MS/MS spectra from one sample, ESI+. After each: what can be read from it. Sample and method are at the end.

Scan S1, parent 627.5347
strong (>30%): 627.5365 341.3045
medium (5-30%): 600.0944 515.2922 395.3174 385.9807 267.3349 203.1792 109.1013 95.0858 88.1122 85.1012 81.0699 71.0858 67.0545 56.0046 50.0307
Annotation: Best ion formula, uncertain: C41H71O4+. RT 9.0 min. Energy setting: 22.5.
Peaks: m/z 627.5365 precursor; m/z 395.3174 C24H43O4+; m/z 341.3045 C21H41O3+; m/z 203.1792 C15H23+; m/z 109.1013 C8H13+; m/z 95.0858 C7H11+; m/z 85.1012 C6H13+; m/z 81.0699 C6H9+; m/z 71.0858 C5H11+; m/z 67.0545 C5H7+

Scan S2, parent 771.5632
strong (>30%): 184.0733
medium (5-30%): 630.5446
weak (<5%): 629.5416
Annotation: Best ion formula, uncertain: C42H80N2O8P+. (p = 0.79) The spectrum may be mixed. RT 9.1 min. Energy setting: 22.5.
Peaks: m/z 630.5446 C40H72NO4+; m/z 184.0733 C5H15NO4P+

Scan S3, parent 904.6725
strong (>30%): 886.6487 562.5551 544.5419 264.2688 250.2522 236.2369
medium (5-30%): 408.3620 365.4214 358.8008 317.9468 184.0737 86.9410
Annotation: Tentatively the lipid Hex2Cer 37:1;O2 (C49H93NO13, [M+H]+). (p = 0.55). RT 9.1 min. Energy setting: 22.5.
Peaks: m/z 562.5551 C37H72NO2+; m/z 544.5419 C37H70NO+; m/z 408.3620 C29H46N+; m/z 264.2688 C18H34N+; m/z 250.2522 C17H32N+; m/z 236.2369 C16H30N+; m/z 184.0737 C9H12O4+•

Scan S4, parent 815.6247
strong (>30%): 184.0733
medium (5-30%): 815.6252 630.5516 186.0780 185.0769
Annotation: Best ion formula, uncertain: C43H89N2NaO8P+. Another ion of the same compound would help confirm this. (p = 0.89). RT 9.1 min. Energy setting: 22.5.

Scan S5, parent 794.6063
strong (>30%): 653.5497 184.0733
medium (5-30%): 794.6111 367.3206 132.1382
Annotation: Ion C46H85NO7P+, likely [M+H]+ of C46H84NO7P; structure open. Class: Glycerophospholipids. (p = 0.96) The spectrum may be mixed. RT 9.2 min. Energy setting: 22.5.
Peaks: m/z 794.6111 precursor; m/z 367.3206 C23H43O3+; m/z 184.0733 C5H15NO4P+; m/z 132.1382 C7H18NO+

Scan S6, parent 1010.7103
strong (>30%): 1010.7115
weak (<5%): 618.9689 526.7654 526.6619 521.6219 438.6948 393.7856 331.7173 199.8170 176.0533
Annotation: Composition C54H101NNaO14+; not identified further. Another ion of the same compound would help confirm this. RT 9.2 min. Energy setting: 22.5.

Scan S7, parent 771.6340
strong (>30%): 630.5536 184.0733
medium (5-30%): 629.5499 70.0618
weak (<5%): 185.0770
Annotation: Best ion formula, uncertain: C44H88N2O6P+. The spectrum may be mixed. RT 9.2 min. Energy setting: 22.5.

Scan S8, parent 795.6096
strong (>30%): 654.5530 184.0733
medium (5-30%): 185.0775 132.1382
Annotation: Probably PC O-38:5, C46H84NO7P, as [M+H]+. What was isolated is the M+1 isotope of that ion. (p = 0.83). RT 9.2 min. Energy setting: 22.5.

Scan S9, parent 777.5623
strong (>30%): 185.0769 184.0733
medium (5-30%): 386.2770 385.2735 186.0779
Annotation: Composition C45H79NO7P+; not identified further. Class: Glycerophospholipids. What was isolated is the M+1 isotope of that ion. (p = 0.93) The spectrum may be mixed. RT 9.2 min. Energy setting: 22.5.

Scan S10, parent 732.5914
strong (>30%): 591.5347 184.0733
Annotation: Ion C41H83NO7P+, likely [M+H]+ of C41H82NO7P; structure open. (p = 0.77) The spectrum may be mixed. RT 9.4 min. Energy setting: 22.5.
Peaks: m/z 591.5347 C38H71O4+; m/z 184.0733 C5H15NO4P+

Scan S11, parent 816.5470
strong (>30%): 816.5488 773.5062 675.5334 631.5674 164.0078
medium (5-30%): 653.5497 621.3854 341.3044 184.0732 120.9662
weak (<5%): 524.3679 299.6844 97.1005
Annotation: Best ion formula, uncertain: C45H80NNaO8P+. Another ion of the same compound would help confirm this. (p = 0.55). RT 9.4 min. Energy setting: 22.5.
Peaks: m/z 816.5488 precursor; m/z 773.5062 C43H75NaO8P+ (C2H5N lost); m/z 621.3854 C33H59NaO7P+; m/z 341.3044 C21H41O3+; m/z 164.0078 C2H8NNaO4P+; m/z 97.1005 C7H13+

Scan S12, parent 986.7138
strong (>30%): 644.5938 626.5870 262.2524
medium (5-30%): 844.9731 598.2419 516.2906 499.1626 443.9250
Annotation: Best ion formula, uncertain: C54H100NO14+. (p = 0.61). RT 9.4 min. Energy setting: 22.5.
Peaks: m/z 626.5870 C42H76NO2+; m/z 516.2906 C36H38NO2+; m/z 262.2524 C18H32N+

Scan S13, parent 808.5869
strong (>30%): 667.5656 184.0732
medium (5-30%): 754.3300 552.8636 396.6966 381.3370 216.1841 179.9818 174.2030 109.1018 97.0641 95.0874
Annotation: Best ion formula, uncertain: C46H83NO8P+. Class: Glycerophospholipids. (p = 0.85). RT 9.5 min. Energy setting: 22.5.
Peaks: m/z 667.5656 C44H75O4+; m/z 381.3370 C24H45O3+; m/z 184.0732 C5H15NO4P+; m/z 109.1018 C8H13+; m/z 97.0641 C6H9O+

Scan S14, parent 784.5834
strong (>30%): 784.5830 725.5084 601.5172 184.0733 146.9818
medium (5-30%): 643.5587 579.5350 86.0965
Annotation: Best ion formula, uncertain: C42H84NNaO8P+. Class: Glycerophospholipids. (p = 0.63). RT 9.5 min. Energy setting: 22.5.
Peaks: m/z 784.5830 precursor; m/z 725.5084 C39H75NaO8P+ (C3H9N lost); m/z 146.9818 C2H5NaO4P+; m/z 86.0965 C5H12N+

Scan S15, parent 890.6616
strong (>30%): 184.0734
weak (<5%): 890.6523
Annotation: Probably PC 44:6, C52H92NO8P, as [M+H]+. (p = 0.82). RT 9.5 min. Energy setting: 22.5.
Peaks: m/z 184.0734 C5H15NO4P+

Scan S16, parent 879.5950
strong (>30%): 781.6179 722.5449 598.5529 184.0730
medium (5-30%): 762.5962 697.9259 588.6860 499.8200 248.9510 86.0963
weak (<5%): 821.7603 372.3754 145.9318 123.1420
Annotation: Mass differences fit H3PO4 to 781.6179. Fragments with one fitting formula: 86.0963 C5H12N+. RT 9.5 min. Energy setting: 22.5.

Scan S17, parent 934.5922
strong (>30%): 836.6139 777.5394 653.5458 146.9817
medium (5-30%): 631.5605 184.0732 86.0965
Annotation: Mass differences fit H3PO4 to 836.6139. Fragments with one fitting formula: 86.0965 C5H12N+. RT 9.6 min. Energy setting: 22.5.

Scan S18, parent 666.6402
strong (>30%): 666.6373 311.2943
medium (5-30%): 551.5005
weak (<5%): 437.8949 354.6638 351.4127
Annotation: Best ion formula, uncertain: C42H84NO4+. A better scan would help confirm this. (p = 0.70). RT 9.6 min. Energy setting: 22.5.
Peaks: m/z 666.6373 precursor; m/z 551.5005 C35H67O4+; m/z 311.2943 C20H39O2+
Possible structures for C42H84NO4 [M]+ (probability): dimethylbis[2-(octadecanoyloxy)ethyl]azanium, CCCCCCCCCCCCCCCCCC(=O)OCC[N+](C)(C)CCOC(=O)CCCCCCCCCCCCCCCCC: 0.10; something else: 0.90

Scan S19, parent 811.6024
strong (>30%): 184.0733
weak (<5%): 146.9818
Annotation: Best ion formula, uncertain: C44H86NNaO8P+. What was isolated is the M+1 isotope of that ion. (p = 0.89) The spectrum may be mixed. RT 9.6 min. Energy setting: 22.5.

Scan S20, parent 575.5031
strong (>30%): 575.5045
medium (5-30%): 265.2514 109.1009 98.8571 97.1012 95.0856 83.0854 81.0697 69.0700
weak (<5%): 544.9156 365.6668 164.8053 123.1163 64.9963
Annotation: Best ion formula, uncertain: C37H67O4+. (p = 0.72). RT 9.6 min. Energy setting: 22.5.
Peaks: m/z 575.5045 precursor; m/z 265.2514 C18H33O+; m/z 123.1163 C9H15+; m/z 109.1009 C8H13+; m/z 97.1012 C7H13+; m/z 95.0856 C7H11+; m/z 83.0854 C6H11+; m/z 81.0697 C6H9+; m/z 69.0700 C5H9+
Possible structures (probability): CCCCCCCCCCCC1CCC(C2CCC(CCCCCCCCCCCCCC3=CC(C)OC3=O)O2)O1 as [M+H]+: 0.13; reticulation-1, CCCCCCCCCCCCC(O)C1CCC(C(O)CCCCCCCCCCCCCCC2=CC(C)OC2=O)O1 as [M+H-H2O]+: 0.03; something else: 0.84

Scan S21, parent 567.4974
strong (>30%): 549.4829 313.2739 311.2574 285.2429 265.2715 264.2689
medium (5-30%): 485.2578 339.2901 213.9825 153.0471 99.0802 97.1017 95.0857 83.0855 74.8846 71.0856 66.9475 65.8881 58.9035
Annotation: Ion C35H67O5+, likely [M+H]+ of C35H66O5; structure open. Class: Glycerolipids. (p = 0.93). RT 9.7 min. Energy setting: 22.5.
Peaks: m/z 339.2901 C21H39O3+; m/z 313.2739 C19H37O3+; m/z 311.2574 C19H35O3+; m/z 285.2429 C17H33O3+; m/z 99.0802 C6H11O+; m/z 97.1017 C7H13+; m/z 95.0857 C7H11+; m/z 83.0855 C6H11+; m/z 71.0856 C5H11+

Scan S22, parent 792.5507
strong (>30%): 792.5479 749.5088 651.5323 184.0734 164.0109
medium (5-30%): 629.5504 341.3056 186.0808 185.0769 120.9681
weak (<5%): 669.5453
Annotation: Best ion formula, uncertain: C43H80NNaO8P+. Class: Glycerophospholipids. (p = 0.82). RT 9.7 min. Energy setting: 22.5.
Peaks: m/z 792.5479 precursor; m/z 749.5088 C41H75NaO8P+ (C2H5N lost); m/z 341.3056 C21H41O3+; m/z 120.9681 C2H2O4P+

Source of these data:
Source: Homo sapiens
Acquired on: Thermo Q Exactive Orbitrap
Sample: treatment: untreated control; time: 24 h; material: HepG2 cells; strain: HepG2; method: Reversed phase; Acquity CSH C18 (100 x 2.1mm, 1.7um); variable: Control
Study: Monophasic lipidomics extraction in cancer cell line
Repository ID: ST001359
